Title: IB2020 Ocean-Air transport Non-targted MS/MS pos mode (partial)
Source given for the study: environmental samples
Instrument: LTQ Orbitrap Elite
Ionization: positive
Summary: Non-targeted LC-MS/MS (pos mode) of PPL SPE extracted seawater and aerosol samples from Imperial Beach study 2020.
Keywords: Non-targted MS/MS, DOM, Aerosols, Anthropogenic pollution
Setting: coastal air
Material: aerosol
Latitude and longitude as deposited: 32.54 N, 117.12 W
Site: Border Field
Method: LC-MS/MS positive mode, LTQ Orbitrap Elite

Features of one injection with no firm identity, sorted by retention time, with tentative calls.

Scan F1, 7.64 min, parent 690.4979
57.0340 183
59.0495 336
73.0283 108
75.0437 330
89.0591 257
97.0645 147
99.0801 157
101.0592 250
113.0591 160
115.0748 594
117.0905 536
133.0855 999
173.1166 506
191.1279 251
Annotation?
Likely formula C33H68O13 ([M+NH4]+, ion C33H72NO13+). Estimated probability 0.80.
Peak formulas, by exact mass: 57.0340: C3H5O+; 59.0495: C3H7O+; 73.0283: C3H5O2+; 75.0437: C3H7O2+; 89.0591: C4H9O2+; 97.0645: C6H9O+; 99.0801: C6H11O+; 101.0592: C5H9O2+; 113.0591: C6H9O2+; 115.0748: C6H11O2+; 117.0905: C6H13O2+; 133.0855: C6H13O3+; 173.1166: C9H17O3+; 191.1279: C9H19O4+

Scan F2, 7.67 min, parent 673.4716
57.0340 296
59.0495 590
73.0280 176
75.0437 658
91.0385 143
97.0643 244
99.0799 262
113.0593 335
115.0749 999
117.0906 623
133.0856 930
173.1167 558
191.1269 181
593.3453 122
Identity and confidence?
Likely formula C33H68O13 ([M+H]+, ion C33H69O13+). Estimated probability 0.73.
Peak formulas, by exact mass: 57.0340: C3H5O+; 59.0495: C3H7O+; 73.0280: C3H5O2+; 75.0437: C3H7O2+; 91.0385: C3H7O3+; 97.0643: C6H9O+; 99.0799: C6H11O+; 113.0593: C6H9O2+; 115.0749: C6H11O2+; 117.0906: C6H13O2+; 133.0856: C6H13O3+; 173.1167: C9H17O3+; 191.1269: C9H19O4+
Candidates for C33H68O13 [M+H]+, with the chance of each: 0.18 CC(COCC(C)OC(C)COCC(C)OC(C)CO)OCC(O)COCC(C)OCC(C)OC(C)COCC(C)OC(C)CO; 0.04 CC(O)COC(C)COC(C)COC(C)COC(C)COC(C)COC(C)COC(C)COC(C)COC(C)COCC(O)CO (in silico); 0.04 CC(CO)OCC(C)OCC(C)OCC(C)OCC(C)OCC(C)OCC(C)OCC(C)OCC(C)OCC(C)OCC(O)CO (in silico); 0.74 none of these

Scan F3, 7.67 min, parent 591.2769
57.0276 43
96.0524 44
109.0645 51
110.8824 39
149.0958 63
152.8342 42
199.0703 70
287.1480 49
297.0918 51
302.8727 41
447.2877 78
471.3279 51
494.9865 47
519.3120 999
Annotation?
Low-mass fragments fit 149.0958 C10H13O+, 109.0645 C7H9O+. No formula scored well. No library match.

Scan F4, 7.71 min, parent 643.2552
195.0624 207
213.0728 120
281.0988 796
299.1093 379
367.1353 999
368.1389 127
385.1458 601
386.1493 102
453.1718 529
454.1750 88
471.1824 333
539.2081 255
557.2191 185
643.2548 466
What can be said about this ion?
[M+Na]+ of C28H44O15, probably CC(O)CC(=O)OC(C)CC(=O)OC(C)CC(=O)OC(C)CC(=O)OC(C)CC(=O)OC(C)CC(=O)OC(C)CC(=O)O. Likely class: Carboxylic acids and derivatives. Estimated probability 0.80.
Peak formulas, by exact mass: 195.0624: C8H12NaO4+; 213.0728: C8H14NaO5+; 281.0988: C12H18NaO6+; 299.1093: C12H20NaO7+; 367.1353: C16H24NaO8+; 385.1458: C16H26NaO9+; 453.1718: C20H30NaO10+ loss of C8H14O5; 471.1824: C20H32NaO11+ loss of C8H12O4; 539.2081: C24H36NaO12+ loss of C4H8O3; 643.2548: precursor
Candidates for C28H44O15 [M+Na]+, with the chance of each: 0.80 CC(O)CC(=O)OC(C)CC(=O)OC(C)CC(=O)OC(C)CC(=O)OC(C)CC(=O)OC(C)CC(=O)OC(C)CC(=O)O; 0.20 none of these

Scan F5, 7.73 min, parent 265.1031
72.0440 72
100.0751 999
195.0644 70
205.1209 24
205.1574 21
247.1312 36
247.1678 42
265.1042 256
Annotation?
Low-mass fragments fit 100.0751 C5H10NO+, 72.0440 C3H6NO+. Tentative formulas, best first: C10H21N2O2S2+, score 0.39. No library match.

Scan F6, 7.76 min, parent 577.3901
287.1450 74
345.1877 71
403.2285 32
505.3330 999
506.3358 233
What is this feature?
Tentative formulas, best first: C28H58NaO10+, score 0.09. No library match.

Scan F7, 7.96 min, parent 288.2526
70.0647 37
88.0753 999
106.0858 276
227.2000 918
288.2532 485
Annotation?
[M+H]+ of C16H33NO3; a weak lead is Lauryl diethanolamide, CCCCCCCCCCCC(=O)N(CCO)CCO or something close to it. Estimated probability 0.61.
Peak formulas, by exact mass: 88.0753: C4H10NO+; 106.0858: C4H12NO2+ loss of C12H22O; 227.2000: C14H27O2+ loss of C2H7NO; 288.2532: precursor
Candidates for C16H33NO3 [M+H]+, with the chance of each: 0.61 Lauryl diethanolamide, CCCCCCCCCCCC(=O)N(CCO)CCO; 0.06 2-(2-hydroxyethylamino)ethyl dodecanoate, CCCCCCCCCCCC(=O)OCCNCCO; 0.33 none of these

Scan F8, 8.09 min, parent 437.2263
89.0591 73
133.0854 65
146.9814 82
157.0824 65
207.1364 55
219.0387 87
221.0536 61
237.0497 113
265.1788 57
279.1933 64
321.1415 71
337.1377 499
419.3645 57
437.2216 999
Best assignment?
Low-mass fragments fit 133.0854 C6H13O3+, 89.0591 C4H9O2+. No formula scored well. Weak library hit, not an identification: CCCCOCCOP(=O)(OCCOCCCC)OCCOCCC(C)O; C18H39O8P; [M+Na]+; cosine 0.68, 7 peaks.

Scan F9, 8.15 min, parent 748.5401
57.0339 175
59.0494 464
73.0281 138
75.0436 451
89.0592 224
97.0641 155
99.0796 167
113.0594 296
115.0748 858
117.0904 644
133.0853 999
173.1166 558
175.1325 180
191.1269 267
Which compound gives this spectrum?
Likely formula C36H74O14 ([M+NH4]+, ion C36H78NO14+). Estimated probability 0.83.
Peak formulas, by exact mass: 57.0339: C3H5O+; 59.0494: C3H7O+; 73.0281: C3H5O2+; 75.0436: C3H7O2+; 89.0592: C4H9O2+; 97.0641: C6H9O+; 99.0796: C6H11O+; 113.0594: C6H9O2+; 115.0748: C6H11O2+; 117.0904: C6H13O2+; 133.0853: C6H13O3+; 173.1166: C9H17O3+; 175.1325: C9H19O3+; 191.1269: C9H19O4+
Candidates for C36H74O14 [M+NH4]+, with the chance of each: 0.04 CC(O)COC(C)COC(C)COC(C)COC(C)COC(C)COC(C)COC(C)COC(C)COC(C)COC(C)COCC(O)CO (in silico); 0.03 OCCCOCCCOCCCOCCCOCC(COCCCOCCCOCCCOCCCO)OCCCOCCCOCCCO; 0.03 CC(O)COC(C)COC(C)COC(C)COC(C)COC(C)COC(C)COC(C)COC(C)COC(C)COC(C)COC(CO)CO (in silico); 0.90 none of these

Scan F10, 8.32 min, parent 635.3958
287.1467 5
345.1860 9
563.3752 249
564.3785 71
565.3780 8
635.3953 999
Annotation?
Likely formula C30H60O12 ([M+Na]+, ion C30H60NaO12+). This ion alone may not settle the call. Estimated probability 0.90.

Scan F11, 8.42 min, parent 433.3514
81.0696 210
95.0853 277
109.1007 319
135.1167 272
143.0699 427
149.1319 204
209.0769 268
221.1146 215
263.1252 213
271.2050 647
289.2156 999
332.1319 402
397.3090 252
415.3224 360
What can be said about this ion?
Low-mass fragments fit 149.1319 C11H17+, 143.0699 C7H11O3+, 135.1167 C10H15+, 109.1007 C8H13+, 95.0853 C7H11+, 81.0696 C6H9+. No formula scored well. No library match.

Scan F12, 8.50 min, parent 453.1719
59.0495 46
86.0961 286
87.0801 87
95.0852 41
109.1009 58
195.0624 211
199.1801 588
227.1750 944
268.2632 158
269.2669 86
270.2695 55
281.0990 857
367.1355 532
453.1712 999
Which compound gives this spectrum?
Low-mass fragments fit 109.1009 C8H13+, 87.0801 C5H11O+, 86.0961 C5H12N+. Commonly read as 86.0961 (leucine or isoleucine immonium), though other structures fit. No formula scored well. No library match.

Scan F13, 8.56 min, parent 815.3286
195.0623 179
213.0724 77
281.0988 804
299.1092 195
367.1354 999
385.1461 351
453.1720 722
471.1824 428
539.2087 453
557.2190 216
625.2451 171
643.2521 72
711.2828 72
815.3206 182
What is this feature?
[M+Na]+ of C36H56O19, probably CC(O)CC(=O)OC(C)CC(=O)OC(C)CC(=O)OC(C)CC(=O)OC(C)CC(=O)OC(C)CC(=O)OC(C)CC(=O)OC(C)CC(=O)OC(C)CC(=O)O. Likely class: Carboxylic acids and derivatives. Estimated probability 0.79.
Peak formulas, by exact mass: 195.0623: C8H12NaO4+; 213.0724: C8H14NaO5+; 281.0988: C12H18NaO6+; 299.1092: C12H20NaO7+; 367.1354: C16H24NaO8+; 385.1461: C16H26NaO9+; 453.1720: C20H30NaO10+; 471.1824: C20H32NaO11+; 815.3206: precursor
Candidates for C36H56O19 [M+Na]+, with the chance of each: 0.79 CC(O)CC(=O)OC(C)CC(=O)OC(C)CC(=O)OC(C)CC(=O)OC(C)CC(=O)OC(C)CC(=O)OC(C)CC(=O)OC(C)CC(=O)OC(C)CC(=O)O; 0.21 none of these

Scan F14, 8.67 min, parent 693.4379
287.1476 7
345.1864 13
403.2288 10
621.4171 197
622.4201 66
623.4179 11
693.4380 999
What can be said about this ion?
Likely formula C33H66O13 ([M+Na]+, ion C33H66NaO13+). This ion alone may not settle the call. Estimated probability 0.85.
Peak formulas, by exact mass: 345.1864: C15H30NaO7+; 403.2288: C18H36NaO8+; 693.4380: precursor

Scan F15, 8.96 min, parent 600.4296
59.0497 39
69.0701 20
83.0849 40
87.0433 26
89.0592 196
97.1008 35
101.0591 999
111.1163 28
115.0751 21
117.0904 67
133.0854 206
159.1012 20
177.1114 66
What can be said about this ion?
Likely formula C29H58O11 ([M+NH4]+, ion C29H62NO11+). Estimated probability 0.84.
Peak formulas, by exact mass: 89.0592: C4H9O2+; 101.0591: C5H9O2+; 117.0904: C6H13O2+; 133.0854: C6H13O3+; 177.1114: C8H17O4+

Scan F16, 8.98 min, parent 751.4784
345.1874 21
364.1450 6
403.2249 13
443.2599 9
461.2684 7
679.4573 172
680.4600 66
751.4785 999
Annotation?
Ion formula probably C36H72NaO14+. This ion alone may not settle the call. Estimated probability 0.81.
Peak formulas, by exact mass: 345.1874: C15H30NaO7+; 403.2249: C27H31O3+; 443.2599: C21H40NaO8+; 679.4573: C33H68NaO12+ loss of C3H4O2; 751.4785: precursor

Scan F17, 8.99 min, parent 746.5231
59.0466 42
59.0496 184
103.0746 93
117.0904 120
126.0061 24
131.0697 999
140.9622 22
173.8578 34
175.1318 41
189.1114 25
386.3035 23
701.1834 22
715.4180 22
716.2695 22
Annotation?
Likely formula C36H72O14 ([M+NH4]+, ion C36H76NO14+). Estimated probability 0.72.
Peak formulas, by exact mass: 59.0496: C3H7O+; 103.0746: C5H11O2+; 117.0904: C6H13O2+; 131.0697: C6H11O3+; 175.1318: C9H19O3+
Candidates for C36H72O14 [M+NH4]+, with the chance of each: 0.10 CC(O)COC(C)COC(C)COC(C)COC(C)COC(C)COC(C)COC(C)COC(C)COC(C)COC(C)COC(C)C(=O)O (in silico); 0.05 CC(O)COC(C)COC(C)COC(C)COC(C)COC(C)COC(C)COC(C)COC(C)COC(C)COC(C)COCCC(=O)O; 0.85 none of these

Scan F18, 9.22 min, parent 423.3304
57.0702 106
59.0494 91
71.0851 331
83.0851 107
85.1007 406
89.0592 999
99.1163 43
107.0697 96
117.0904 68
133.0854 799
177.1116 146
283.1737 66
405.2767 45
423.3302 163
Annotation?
[M+H]+ of C22H46O7; a weak lead is CCCCCCCCCCOCCOCCOCCOCCOCCOCCO or something close to it. Likely class: Organooxygen compounds. Estimated probability 0.57.
Peak formulas, by exact mass: 57.0702: C4H9+; 59.0494: C3H7O+; 71.0851: C5H11+; 83.0851: C6H11+; 85.1007: C6H13+; 89.0592: C4H9O2+; 99.1163: C7H15+; 107.0697: C4H11O3+; 117.0904: C6H13O2+; 133.0854: C6H13O3+; 177.1116: C8H17O4+; 283.1737: C12H27O7+ loss of C10H20; 423.3302: precursor
Candidates for C22H46O7 [M+H]+, with the chance of each: 0.57 CCCCCCCCCCOCCOCCOCCOCCOCCOCCO; 0.43 none of these

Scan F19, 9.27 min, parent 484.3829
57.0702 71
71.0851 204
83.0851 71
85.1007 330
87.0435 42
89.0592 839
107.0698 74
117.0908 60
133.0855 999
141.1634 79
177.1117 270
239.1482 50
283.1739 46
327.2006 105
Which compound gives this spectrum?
[M+NH4]+ of C24H50O8; a weak lead is CCCCCCCCCCOCCOCCOCCOCCOCCOCCOCCO or something close to it. Likely class: Organooxygen compounds. Estimated probability 0.67.
Peak formulas, by exact mass: 57.0702: C4H9+; 71.0851: C5H11+; 83.0851: C6H11+; 85.1007: C6H13+; 87.0435: C4H7O2+; 89.0592: C4H9O2+; 107.0698: C4H11O3+; 117.0908: C6H13O2+; 133.0855: C6H13O3+; 141.1634: C10H21+; 177.1117: C8H17O4+; 239.1482: C10H23O6+; 283.1739: C12H27O7+; 327.2006: C14H31O8+ loss of C10H23N
Candidates for C24H50O8 [M+NH4]+, with the chance of each: 0.67 CCCCCCCCCCOCCOCCOCCOCCOCCOCCOCCO; 0.33 none of these

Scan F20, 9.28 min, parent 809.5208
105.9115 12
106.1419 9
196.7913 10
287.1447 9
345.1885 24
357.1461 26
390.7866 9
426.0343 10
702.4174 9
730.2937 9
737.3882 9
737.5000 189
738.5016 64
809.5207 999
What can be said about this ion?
Ion formula probably C39H78NaO15+. This ion alone may not settle the call. Estimated probability 0.74.
Peak formulas, by exact mass: 287.1447: C12H24NaO6+; 809.5207: precursor

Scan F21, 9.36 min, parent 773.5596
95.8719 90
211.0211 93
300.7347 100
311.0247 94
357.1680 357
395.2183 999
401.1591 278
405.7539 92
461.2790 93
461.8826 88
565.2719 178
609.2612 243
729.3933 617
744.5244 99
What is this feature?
Ion formula probably C39H81O14+. This scan alone may not settle the call.

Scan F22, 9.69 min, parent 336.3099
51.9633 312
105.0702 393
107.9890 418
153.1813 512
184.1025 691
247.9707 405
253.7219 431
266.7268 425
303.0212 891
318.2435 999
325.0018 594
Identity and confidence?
Composition C18H42NO4+; not identified further. This ion alone may not settle the call.

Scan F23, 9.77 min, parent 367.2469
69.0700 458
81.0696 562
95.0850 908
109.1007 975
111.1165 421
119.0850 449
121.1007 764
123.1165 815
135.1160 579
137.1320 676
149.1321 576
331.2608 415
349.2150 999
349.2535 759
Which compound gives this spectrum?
Ion formula probably C21H35O5+. Estimated probability 0.60.
Peak formulas, by exact mass: 69.0700: C5H9+; 81.0696: C6H9+; 95.0850: C7H11+; 109.1007: C8H13+; 111.1165: C8H15+; 119.0850: C9H11+; 121.1007: C9H13+; 123.1165: C9H15+; 135.1160: C10H15+; 137.1320: C10H17+; 149.1321: C11H17+

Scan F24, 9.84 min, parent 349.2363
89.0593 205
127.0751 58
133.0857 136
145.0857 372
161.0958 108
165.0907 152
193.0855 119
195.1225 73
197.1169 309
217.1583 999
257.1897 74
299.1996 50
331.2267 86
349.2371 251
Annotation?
[M+H]+ of C21H32O4; best candidate, uncertain: COC(=O)CC1(C)CCC2(O1)C(C)=CC(=O)C1C(C)(C)CCCC12C. Likely class: Prenol lipids. Estimated probability 0.59.
Peak formulas, by exact mass: 127.0751: C7H11O2+; 145.0857: C7H13O3+; 161.0958: C11H13O+ loss of C10H20O3; 165.0907: C10H13O2+ loss of C11H20O2; 193.0855: C11H13O3+ loss of C10H20O; 197.1169: C11H17O3+ loss of C10H16O; 217.1583: C15H21O+ loss of C6H12O3; 257.1897: C18H25O+ loss of C3H8O3; 299.1996: C20H27O2+ loss of CH6O2; 331.2267: C21H31O3+ loss of H2O; 349.2371: precursor
Candidates for C21H32O4 [M+H]+, with the chance of each: 0.59 COC(=O)CC1(C)CCC2(O1)C(C)=CC(=O)C1C(C)(C)CCCC12C; 0.41 none of these

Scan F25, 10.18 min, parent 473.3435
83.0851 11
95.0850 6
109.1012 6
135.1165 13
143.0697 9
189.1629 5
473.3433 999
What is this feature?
Likely formula C24H50O7 ([M+Na]+, ion C24H50NaO7+). Likely class: Organooxygen compounds. This ion alone may not settle the call. Estimated probability 0.89.
Peak formulas, by exact mass: 83.0851: C6H11+; 95.0850: C7H11+; 109.1012: C8H13+; 135.1165: C10H15+; 143.0697: C7H11O3+; 189.1629: C14H21+; 473.3433: precursor

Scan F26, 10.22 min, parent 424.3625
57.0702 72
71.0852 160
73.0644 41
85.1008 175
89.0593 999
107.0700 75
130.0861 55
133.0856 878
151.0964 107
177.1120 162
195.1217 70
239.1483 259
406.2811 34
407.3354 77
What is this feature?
[M+NH4]+ of C22H46O6; probably Laureth-5, CCCCCCCCCCCCOCCOCCOCCOCCOCCO or a near isomer. Likely class: Organooxygen compounds. Estimated probability 0.81.
Peak formulas, by exact mass: 57.0702: C4H9+; 71.0852: C5H11+; 73.0644: C4H9O+; 85.1008: C6H13+; 107.0700: C4H11O3+; 151.0964: C6H15O4+; 195.1217: C8H19O5+; 239.1483: C10H23O6+ loss of C12H27N; 407.3354: C22H47O6+ loss of NH3
Candidates for C22H46O6 [M+NH4]+, with the chance of each: 0.81 Laureth-5, CCCCCCCCCCCCOCCOCCOCCOCCOCCO; 0.19 none of these

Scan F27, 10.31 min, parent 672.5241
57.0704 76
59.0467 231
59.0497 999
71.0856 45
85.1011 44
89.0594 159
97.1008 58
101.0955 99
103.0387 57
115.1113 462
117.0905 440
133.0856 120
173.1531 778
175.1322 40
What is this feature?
Likely formula C34H70O11 ([M+NH4]+, ion C34H74NO11+). Likely class: Organooxygen compounds. Estimated probability 0.82.
Peak formulas, by exact mass: 57.0704: C4H9+; 59.0497: C3H7O+; 71.0856: C5H11+; 85.1011: C6H13+; 89.0594: C4H9O2+; 97.1008: C7H13+; 101.0955: C6H13O+; 103.0387: C4H7O3+; 115.1113: C7H15O+; 117.0905: C6H13O2+; 133.0856: C6H13O3+; 173.1531: C10H21O2+
Candidates for C34H70O11 [M+NH4]+, with the chance of each: 0.23 CCCCOC(C)COC(C)COC(C)COC(C)COC(C)COC(C)COC(C)COC(C)COC(C)COC(C)CO; 0.15 CCCCOCC(C)OCC(C)OCC(C)OCC(C)OCC(C)OCC(C)OCC(C)OCC(C)OCC(C)OCC(C)O (in silico); 0.62 none of these

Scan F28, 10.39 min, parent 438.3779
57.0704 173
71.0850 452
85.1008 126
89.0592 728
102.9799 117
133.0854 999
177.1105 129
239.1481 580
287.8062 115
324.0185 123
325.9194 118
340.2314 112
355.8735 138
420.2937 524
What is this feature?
Likely formula C23H48O6 ([M+NH4]+, ion C23H52NO6+). Estimated probability 0.72.
Peak formulas, by exact mass: 57.0704: C4H9+; 71.0850: C5H11+; 85.1008: C6H13+; 239.1481: C10H23O6+ loss of C13H29N
Candidates for C23H48O6 [M+NH4]+, with the chance of each: 0.30 2-[2-[2-[2-(2-tridecoxyethoxy)ethoxy]ethoxy]ethoxy]ethanol, CCCCCCCCCCCCCOCCOCCOCCOCCOCCO; 0.06 CCCCCCCCC(CCCC)OCCOCCOCCOCCOCCO; 0.64 none of these

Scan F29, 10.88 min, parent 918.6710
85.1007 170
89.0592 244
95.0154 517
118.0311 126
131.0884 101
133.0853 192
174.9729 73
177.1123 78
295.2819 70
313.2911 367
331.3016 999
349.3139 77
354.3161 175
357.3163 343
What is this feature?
Low-mass fragments fit 133.0853 C6H13O3+, 89.0592 C4H9O2+, 85.1007 C6H13+. Commonly read as 133.0853 (polyethylene glycol unit), 89.0592 (polyethylene glycol unit), though other structures fit. No formula scored well. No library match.
